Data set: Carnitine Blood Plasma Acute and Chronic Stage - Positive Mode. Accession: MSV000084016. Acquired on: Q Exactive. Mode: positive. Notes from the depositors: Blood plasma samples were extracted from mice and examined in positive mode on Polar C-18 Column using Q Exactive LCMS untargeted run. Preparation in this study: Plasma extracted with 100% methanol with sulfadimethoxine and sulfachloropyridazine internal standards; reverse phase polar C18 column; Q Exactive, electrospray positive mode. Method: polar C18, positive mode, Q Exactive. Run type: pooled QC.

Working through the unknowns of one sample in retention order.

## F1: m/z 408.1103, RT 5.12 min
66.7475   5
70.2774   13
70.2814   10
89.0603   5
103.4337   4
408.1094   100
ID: Ion formula C18H19N5NaO3S+; adduct and structure open. Another ion of the same compound would help confirm this.

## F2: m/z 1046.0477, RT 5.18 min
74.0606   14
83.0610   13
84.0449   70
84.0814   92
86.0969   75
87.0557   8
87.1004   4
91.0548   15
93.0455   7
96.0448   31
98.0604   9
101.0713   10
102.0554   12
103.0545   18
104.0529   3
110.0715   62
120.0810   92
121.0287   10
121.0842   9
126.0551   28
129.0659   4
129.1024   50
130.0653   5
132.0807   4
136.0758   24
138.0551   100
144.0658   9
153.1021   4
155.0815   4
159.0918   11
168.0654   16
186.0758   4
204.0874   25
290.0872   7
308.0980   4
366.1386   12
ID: Fragments with one fitting formula: 159.0918 C10H11N2+, 144.0658 C6H10NO3+, 120.0810 C8H10N+, 110.0715 C5H8N3+, 103.0545 C8H7+, 102.0554 C4H8NO2+, 101.0713 C4H9N2O+, 98.0604 C5H8NO+, 96.0448 C5H6NO+, 93.0455 C5H5N2+, 91.0548 C7H7+, 87.0557 C3H7N2O+, 86.0969 C5H12N+, 84.0814 C5H10N+, 84.0449 C4H6NO+, 83.0610 C4H7N2+, 74.0606 C3H8NO+.

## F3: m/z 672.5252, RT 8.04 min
57.0706   4 C4H9+
67.0547   3
83.0496   3
86.0968   20
87.0444   6 C4H7O2+
89.0602   100 C4H9O2+
112.8830   3
133.0860   77 C6H13O3+
146.9812   4
177.1122   28 C8H17O4+
178.9026   3
211.2162   3
221.1376   3
273.0003   3
459.2796   39 C20H43O11+
471.5372   3
489.3562   6
613.3468   16
ID: Likely formula C34H70O11 ([M+NH4]+, ion C34H74NO11+). Likely class: Organooxygen compounds.
Chance of each structure for C34H70O11 [M+NH4]+: CCCCCCCCCCCCCCOCCOCCOCCOCCOCCOCCOCCOCCOCCOCCO: 0.28; CCCCCCCCCCCCC(C)OCCOCCOCCOCCOCCOCCOCCOCCOCCOCCO (in silico): 0.05; not listed: 0.67

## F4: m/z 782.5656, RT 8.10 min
55.0550   10 C4H7+
56.0503   4
57.0706   18 C4H9+
60.0816   3
67.0550   18 C5H7+
69.0705   19 C5H9+
71.0735   16
71.0860   12 C5H11+
79.0547   6 C6H7+
81.0705   19 C6H9+
83.0860   12 C6H11+
85.1018   6 C6H13+
86.0970   98 C5H12N+
93.0701   4
95.0860   19 C7H11+
97.1018   6 C7H13+
98.9847   3
107.0858   6 C8H11+
109.1017   9 C8H13+
121.1013   6 C9H13+
125.0003   11
146.9819   100 C2H5NaO4P+
184.0735   36
188.0089   2
374.2152   3
577.5181   8 C35H70NaO4+
599.5004   58
723.4915   40
782.5658   31 precursor
ID: Tentative composition C42H82NNaO8P+. Likely class: Glycerophospholipids.

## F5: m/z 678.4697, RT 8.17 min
60.0815   6 C3H10N+
71.0736   3
86.0969   32 C5H12N+
98.9845   3
104.1073   3
125.0000   21 C2H6O4P+
184.0734   100 C5H15NO4P+
409.1741   2
410.1764   3
678.4723   4 precursor
ID: Likely formula C35H68NO9P ([M+H]+, ion C35H69NO9P+).

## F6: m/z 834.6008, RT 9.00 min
60.0815   3
67.0548   16 C5H7+
69.0707   4 C5H9+
71.0736   22
79.0548   10 C6H7+
81.0704   18 C6H9+
83.0861   3
85.1021   3
86.0969   100 C5H12N+
91.0548   5 C7H7+
93.0703   11 C7H9+
95.0863   12 C7H11+
97.1011   2
98.9846   3
107.0858   2
109.1014   5 C8H13+
124.9998   18
146.8794   2
146.9818   72 C2H5NaO4P+
173.0852   2
184.0735   80
338.9677   2
629.5551   5
651.5315   55
775.5195   36
788.9943   3
834.5975   28 precursor
ID: Likely formula C46H86NO8P ([M+Na]+, ion C46H86NNaO8P+).

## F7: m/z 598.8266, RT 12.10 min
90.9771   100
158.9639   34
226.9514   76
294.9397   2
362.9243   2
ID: Reads as inorganic or metal-containing ion.

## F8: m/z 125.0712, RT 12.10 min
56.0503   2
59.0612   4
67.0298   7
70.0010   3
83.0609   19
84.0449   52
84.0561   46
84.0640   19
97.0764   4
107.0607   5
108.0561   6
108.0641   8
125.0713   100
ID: Ion formula C6H9N2O+; adduct and structure open.
